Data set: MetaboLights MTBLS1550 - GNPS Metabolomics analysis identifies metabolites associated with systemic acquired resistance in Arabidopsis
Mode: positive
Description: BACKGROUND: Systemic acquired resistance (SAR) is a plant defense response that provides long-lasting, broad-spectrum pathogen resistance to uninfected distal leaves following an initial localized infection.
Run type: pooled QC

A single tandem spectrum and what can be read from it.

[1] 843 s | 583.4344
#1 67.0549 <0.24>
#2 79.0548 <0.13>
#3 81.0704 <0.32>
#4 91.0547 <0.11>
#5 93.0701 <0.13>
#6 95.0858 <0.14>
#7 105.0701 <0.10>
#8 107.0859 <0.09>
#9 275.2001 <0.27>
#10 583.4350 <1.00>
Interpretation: Low-mass fragments fit 107.0859 C8H11+, 105.0701 C8H9+, 95.0858 C7H11+, 93.0701 C7H9+, 91.0547 C7H7+, 81.0704 C6H9+, 79.0548 C6H7+. Commonly read as 91.0547 (benzyl or tropylium), though other structures fit. No formula scored well. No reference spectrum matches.
